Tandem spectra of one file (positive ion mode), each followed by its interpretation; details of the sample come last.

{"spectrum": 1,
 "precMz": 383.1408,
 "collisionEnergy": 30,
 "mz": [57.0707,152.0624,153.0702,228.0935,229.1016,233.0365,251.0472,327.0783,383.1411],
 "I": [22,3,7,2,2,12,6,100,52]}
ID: The ion is C22H24O4P+.

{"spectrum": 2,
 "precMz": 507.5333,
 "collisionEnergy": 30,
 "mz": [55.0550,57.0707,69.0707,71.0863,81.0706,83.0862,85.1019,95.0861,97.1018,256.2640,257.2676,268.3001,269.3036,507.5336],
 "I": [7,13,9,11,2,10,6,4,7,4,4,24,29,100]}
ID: Ion C34H68NO+, likely [M+H]+ of C34H67NO; structure open. What was isolated is the M+1 isotope of that ion.

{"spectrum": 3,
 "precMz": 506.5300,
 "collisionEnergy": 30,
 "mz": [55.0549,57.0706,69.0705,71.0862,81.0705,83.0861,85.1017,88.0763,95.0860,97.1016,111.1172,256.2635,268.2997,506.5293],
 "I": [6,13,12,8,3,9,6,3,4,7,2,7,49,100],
 "assignment": ["C4H7+","C4H9+","C5H9+","C5H11+","C6H9+","C6H11+","C6H13+","C4H10NO+","C7H11+","C7H13+","C8H15+","C16H34NO+","","C34H68NO+ precursor"]}
ID: The ion is C34H68NO+.

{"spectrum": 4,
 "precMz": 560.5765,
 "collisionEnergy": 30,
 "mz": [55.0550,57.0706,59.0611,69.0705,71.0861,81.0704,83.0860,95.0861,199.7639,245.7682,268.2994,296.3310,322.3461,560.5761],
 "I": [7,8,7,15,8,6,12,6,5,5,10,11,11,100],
 "assignment": ["C4H7+","C4H9+","","C5H9+","C5H11+","C6H9+","C6H11+","C7H11+","","","","","","C38H74NO+ precursor"]}
ID: Tentative composition C38H74NO+.

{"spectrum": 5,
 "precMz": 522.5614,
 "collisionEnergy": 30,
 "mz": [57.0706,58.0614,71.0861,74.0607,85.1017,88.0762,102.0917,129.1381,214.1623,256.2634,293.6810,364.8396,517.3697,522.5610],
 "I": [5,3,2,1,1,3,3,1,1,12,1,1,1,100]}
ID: The ion is C35H72NO+.

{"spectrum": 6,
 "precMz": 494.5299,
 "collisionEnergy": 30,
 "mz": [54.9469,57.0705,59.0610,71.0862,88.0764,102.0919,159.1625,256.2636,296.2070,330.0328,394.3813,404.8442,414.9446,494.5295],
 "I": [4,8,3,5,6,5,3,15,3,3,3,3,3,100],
 "assignment": ["","C4H9+","","C5H11+","C4H10NO+","C5H12NO+","","C16H34NO+","","","","","","C33H68NO+ precursor"]}
ID: Tentative composition C33H68NO+.
Chance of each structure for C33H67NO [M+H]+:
CCCCCCCCCCCCCCCCCNC(=O)CCCCCCCCCCCCCCC (in silico) (20%)
not listed (80%)

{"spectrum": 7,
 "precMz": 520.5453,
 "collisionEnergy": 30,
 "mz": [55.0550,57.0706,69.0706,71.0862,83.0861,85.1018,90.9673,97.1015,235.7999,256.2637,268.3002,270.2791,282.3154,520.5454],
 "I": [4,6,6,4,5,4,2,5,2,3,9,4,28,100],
 "assignment": ["C4H7+","C4H9+","C5H9+","C5H11+","C6H11+","C6H13+","","C7H13+","","C16H34NO+","C18H38N+","","","C35H70NO+ precursor"]}
ID: Tentative composition C35H70NO+.

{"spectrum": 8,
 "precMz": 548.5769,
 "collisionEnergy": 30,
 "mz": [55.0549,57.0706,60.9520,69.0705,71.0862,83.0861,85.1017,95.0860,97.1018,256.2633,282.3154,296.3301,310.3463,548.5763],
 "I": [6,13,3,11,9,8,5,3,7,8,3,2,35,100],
 "assignment": ["C4H7+","C4H9+","","C5H9+","C5H11+","C6H11+","C6H13+","C7H11+","C7H13+","","","","","C37H74NO+ precursor"]}
ID: The ion is C37H74NO+.

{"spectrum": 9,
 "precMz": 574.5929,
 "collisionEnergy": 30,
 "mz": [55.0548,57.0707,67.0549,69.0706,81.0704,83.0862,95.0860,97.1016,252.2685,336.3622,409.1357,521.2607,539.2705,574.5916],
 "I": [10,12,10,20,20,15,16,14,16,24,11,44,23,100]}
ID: Small ions: 97.1016 C7H13+, 95.0860 C7H11+, 83.0862 C6H11+, 81.0704 C6H9+, 69.0706 C5H9+, 67.0549 C5H7+, 55.0548 C4H7+. No formula scored well. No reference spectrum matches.

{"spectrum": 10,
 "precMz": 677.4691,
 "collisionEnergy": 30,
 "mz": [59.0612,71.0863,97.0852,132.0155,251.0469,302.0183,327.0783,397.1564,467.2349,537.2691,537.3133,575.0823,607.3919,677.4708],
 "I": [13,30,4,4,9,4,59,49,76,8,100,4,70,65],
 "assignment": ["","C5H11+","","","C12H12O4P+","","","","","","C33H46O4P+","","C38H56O4P+ (C5H10 lost)","C43H66O4P+ precursor"]}
ID: Tentative composition C43H66O4P+.
Chance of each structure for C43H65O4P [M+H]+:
CCC(C)(C)c1ccc(OP(=O)(Oc2ccc(C(C)(C)CC)cc2C(C)(C)CC)Oc2ccc(C(C)(C)CC)cc2C(C)(C)CC)cc1 (in silico) (17%)
not listed (83%)

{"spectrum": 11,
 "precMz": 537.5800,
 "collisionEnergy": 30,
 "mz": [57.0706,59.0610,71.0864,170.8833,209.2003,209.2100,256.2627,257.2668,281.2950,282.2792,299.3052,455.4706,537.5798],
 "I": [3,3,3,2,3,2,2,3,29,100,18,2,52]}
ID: The ion is C36H74NO+. What was isolated is the M+1 isotope of that ion.

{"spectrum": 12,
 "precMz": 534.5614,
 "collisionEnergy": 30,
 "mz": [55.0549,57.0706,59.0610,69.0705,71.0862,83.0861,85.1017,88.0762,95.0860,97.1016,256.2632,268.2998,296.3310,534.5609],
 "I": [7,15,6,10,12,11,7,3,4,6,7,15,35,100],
 "assignment": ["C4H7+","C4H9+","","C5H9+","C5H11+","C6H11+","C6H13+","C4H10NO+","C7H11+","C7H13+","","","","C36H72NO+ precursor"]}
ID: The ion is C36H72NO+.

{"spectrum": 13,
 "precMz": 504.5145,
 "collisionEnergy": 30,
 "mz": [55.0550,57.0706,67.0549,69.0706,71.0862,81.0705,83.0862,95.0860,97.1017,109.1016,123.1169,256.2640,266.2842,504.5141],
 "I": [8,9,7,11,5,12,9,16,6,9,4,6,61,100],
 "assignment": ["C4H7+","C4H9+","C5H7+","C5H9+","C5H11+","C6H9+","C6H11+","C7H11+","C7H13+","C8H13+","C9H15+","C16H34NO+","C18H36N+","C34H66NO+ precursor"]}
ID: Tentatively N-[(9Z,12Z)-octadeca-9,12-dienyl]hexadecanamide, CCCCCC=CCC=CCCCCCCCCNC(=O)CCCCCCCCCCCCCCC or a related isomer (C34H65NO, [M+H]+).
Chance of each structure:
N-[(9Z,12Z)-octadeca-9,12-dienyl]hexadecanamide, CCCCCC=CCC=CCCCCCCCCNC(=O)CCCCCCCCCCCCCCC as [M+H]+ (54%)
N-[(Z)-18-hydroxyoctadec-9-enyl]hexadecanamide, CCCCCCCCCCCCCCCC(=O)NCCCCCCCCC=CCCCCCCCCO as [M+H-H2O]+ (5%)
N-[(E,2S,3R)-3-hydroxyoctadec-4-en-2-yl]hexadecanamide, CCCCCCCCCCCCCC=CC(O)C(C)NC(=O)CCCCCCCCCCCCCCC as [M+H-H2O]+ (4%)
not listed (37%)

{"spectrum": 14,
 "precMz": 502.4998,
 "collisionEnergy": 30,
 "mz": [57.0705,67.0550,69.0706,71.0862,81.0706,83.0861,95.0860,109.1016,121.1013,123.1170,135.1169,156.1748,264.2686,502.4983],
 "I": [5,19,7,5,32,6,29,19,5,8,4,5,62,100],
 "assignment": ["C4H9+","C5H7+","C5H9+","C5H11+","C6H9+","C6H11+","C7H11+","C8H13+","C9H13+","C9H15+","C10H15+","C10H22N+","","C34H64NO+ precursor"]}
ID: Tentative composition C34H64NO+.

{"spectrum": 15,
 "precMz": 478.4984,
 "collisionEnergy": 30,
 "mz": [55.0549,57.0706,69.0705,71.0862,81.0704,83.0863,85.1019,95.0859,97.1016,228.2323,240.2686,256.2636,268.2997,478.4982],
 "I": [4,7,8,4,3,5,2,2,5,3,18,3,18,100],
 "assignment": ["C4H7+","C4H9+","C5H9+","C5H11+","C6H9+","C6H11+","C6H13+","C7H11+","C7H13+","C14H30NO+","C16H34N+","C16H34NO+","","C32H64NO+ precursor"]}
ID: Tentatively N-[(Z)-hexadec-9-enyl]hexadecanamide, CCCCCCC=CCCCCCCCCNC(=O)CCCCCCCCCCCCCCC or a related isomer (C32H63NO, [M+H]+).
Chance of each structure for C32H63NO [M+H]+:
N-[(Z)-octadec-9-enyl]tetradecanamide, CCCCCCCCC=CCCCCCCCCNC(=O)CCCCCCCCCCCCC (27%)
N-[(Z)-hexadec-9-enyl]hexadecanamide, CCCCCCC=CCCCCCCCCNC(=O)CCCCCCCCCCCCCCC (14%)
not listed (59%)

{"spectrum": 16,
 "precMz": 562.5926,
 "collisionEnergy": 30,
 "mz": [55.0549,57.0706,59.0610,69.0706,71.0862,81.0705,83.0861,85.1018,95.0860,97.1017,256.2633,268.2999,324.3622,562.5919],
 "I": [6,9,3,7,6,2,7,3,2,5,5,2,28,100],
 "assignment": ["C4H7+","C4H9+","","C5H9+","C5H11+","C6H9+","C6H11+","C6H13+","C7H11+","C7H13+","","C18H38N+","","C38H76NO+ precursor"]}
ID: The ion is C38H76NO+.

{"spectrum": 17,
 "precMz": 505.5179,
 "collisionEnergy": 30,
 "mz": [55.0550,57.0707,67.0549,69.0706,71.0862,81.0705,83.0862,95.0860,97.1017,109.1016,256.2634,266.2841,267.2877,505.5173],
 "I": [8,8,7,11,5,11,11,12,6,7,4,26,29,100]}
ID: Ion C34H66NO+, likely [M+H]+ of C34H65NO; structure open. What was isolated is the M+1 isotope of that ion.

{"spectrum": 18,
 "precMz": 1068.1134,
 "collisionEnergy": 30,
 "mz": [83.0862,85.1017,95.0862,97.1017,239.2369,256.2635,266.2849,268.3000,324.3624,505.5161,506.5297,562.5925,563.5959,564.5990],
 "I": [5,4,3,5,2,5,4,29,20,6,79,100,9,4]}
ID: Tentative composition C72H143N2O2+. Another ion of the same compound would help confirm this.

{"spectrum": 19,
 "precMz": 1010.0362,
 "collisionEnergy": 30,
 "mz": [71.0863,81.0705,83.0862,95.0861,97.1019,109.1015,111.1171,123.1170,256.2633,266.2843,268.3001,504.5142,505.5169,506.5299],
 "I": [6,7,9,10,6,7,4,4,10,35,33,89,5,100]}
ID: Small ions: 109.1015 C8H13+, 97.1019 C7H13+, 95.0861 C7H11+, 83.0862 C6H11+, 81.0705 C6H9+. No formula scored well. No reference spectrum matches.

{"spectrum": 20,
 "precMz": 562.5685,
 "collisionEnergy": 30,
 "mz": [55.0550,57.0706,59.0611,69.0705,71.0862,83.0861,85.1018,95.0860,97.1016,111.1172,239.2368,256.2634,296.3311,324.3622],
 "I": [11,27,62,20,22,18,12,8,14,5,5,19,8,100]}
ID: Small ions: 97.1016 C7H13+, 95.0860 C7H11+, 85.1018 C6H13+, 83.0861 C6H11+, 71.0862 C5H11+, 69.0705 C5H9+. No formula scored well. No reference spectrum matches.

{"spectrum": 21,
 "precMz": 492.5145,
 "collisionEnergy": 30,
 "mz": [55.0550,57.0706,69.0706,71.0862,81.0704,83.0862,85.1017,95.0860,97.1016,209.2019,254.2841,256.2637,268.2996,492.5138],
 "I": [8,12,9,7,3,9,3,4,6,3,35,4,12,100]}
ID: Small ions: 97.1016 C7H13+, 95.0860 C7H11+, 85.1017 C6H13+, 83.0862 C6H11+, 81.0704 C6H9+, 71.0862 C5H11+, 69.0706 C5H9+. No formula scored well. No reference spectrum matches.

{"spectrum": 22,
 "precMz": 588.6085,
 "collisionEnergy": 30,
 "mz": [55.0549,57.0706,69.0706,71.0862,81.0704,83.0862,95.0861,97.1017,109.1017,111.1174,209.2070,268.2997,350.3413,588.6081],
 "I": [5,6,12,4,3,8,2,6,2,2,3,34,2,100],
 "assignment": ["C4H7+","C4H9+","C5H9+","C5H11+","C6H9+","C6H11+","C7H11+","C7H13+","C8H13+","C8H15+","","","","C40H78NO+ precursor"]}
ID: The ion is C40H78NO+.

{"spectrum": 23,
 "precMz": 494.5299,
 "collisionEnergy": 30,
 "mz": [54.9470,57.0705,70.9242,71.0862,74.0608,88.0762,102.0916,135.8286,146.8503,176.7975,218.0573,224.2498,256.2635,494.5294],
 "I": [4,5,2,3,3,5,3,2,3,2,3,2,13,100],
 "assignment": ["","C4H9+","","C5H11+","C3H8NO+","C4H10NO+","C5H12NO+","","","","","","C16H34NO+","C33H68NO+ precursor"]}
ID: Tentative composition C33H68NO+.
Chance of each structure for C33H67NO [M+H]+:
CCCCCCCCCCCCCCCCCNC(=O)CCCCCCCCCCCCCCC (in silico) (20%)
not listed (80%)

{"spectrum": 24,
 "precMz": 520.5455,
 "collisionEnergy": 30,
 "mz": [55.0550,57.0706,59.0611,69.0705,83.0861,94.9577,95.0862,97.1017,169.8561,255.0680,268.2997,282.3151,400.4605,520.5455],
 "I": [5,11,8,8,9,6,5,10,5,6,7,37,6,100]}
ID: Tentative composition C35H70NO+.

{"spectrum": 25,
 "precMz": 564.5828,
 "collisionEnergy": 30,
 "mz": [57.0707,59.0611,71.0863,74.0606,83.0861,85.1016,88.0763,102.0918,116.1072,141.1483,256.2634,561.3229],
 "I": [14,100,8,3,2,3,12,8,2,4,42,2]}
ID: Small ions: 102.0918 C5H12NO+, 88.0763 C4H10NO+, 71.0863 C5H11+. No formula scored well. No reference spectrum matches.

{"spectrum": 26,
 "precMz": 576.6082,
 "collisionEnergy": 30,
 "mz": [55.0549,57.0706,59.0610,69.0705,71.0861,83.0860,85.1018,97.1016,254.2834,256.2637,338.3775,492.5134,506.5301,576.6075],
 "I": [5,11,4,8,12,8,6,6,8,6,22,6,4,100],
 "assignment": ["C4H7+","C4H9+","","C5H9+","C5H11+","C6H11+","C6H13+","C7H13+","","C16H34NO+","","","C34H68NO+ (C5H10 lost)","C39H78NO+ precursor"]}
ID: Ion C39H78NO+, likely [M+H]+ of C39H77NO; structure open.
Chance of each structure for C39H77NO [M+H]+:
CCCCCCCCC=CCCCCCCCCCCCCCNC(=O)CCCCCCCCCCCCCCC (in silico) (21%)
not listed (79%)

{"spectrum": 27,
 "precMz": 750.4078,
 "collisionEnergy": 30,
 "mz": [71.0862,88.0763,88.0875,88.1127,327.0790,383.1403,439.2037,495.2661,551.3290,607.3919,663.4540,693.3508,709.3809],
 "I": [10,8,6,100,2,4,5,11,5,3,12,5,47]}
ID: Small ions: 88.1127 C5H14N+, 88.0875 C3H10N3+, 88.0763 C4H10NO+, 71.0862 C5H11+. No formula scored well. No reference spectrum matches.

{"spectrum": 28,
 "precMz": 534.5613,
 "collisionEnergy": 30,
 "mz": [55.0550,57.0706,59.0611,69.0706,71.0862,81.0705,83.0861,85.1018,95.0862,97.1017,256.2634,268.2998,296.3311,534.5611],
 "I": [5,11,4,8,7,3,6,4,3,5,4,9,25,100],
 "assignment": ["C4H7+","C4H9+","","C5H9+","C5H11+","C6H9+","C6H11+","C6H13+","C7H11+","C7H13+","","","","C36H72NO+ precursor"]}
ID: The ion is C36H72NO+.

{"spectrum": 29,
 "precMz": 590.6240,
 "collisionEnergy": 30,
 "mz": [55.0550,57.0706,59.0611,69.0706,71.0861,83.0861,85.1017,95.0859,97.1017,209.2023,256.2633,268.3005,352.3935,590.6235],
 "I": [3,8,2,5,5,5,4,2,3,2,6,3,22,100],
 "assignment": ["C4H7+","C4H9+","","C5H9+","C5H11+","C6H11+","C6H13+","C7H11+","C7H13+","","","C18H38N+","","C40H80NO+ precursor"]}
ID: Ion C40H80NO+, likely [M+H]+ of C40H79NO; structure open.
Chance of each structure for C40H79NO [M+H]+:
CCCCCCCCC=CCCCCCCCCCCCCCCNC(=O)CCCCCCCCCCCCCCC (in silico) (12%)
not listed (88%)
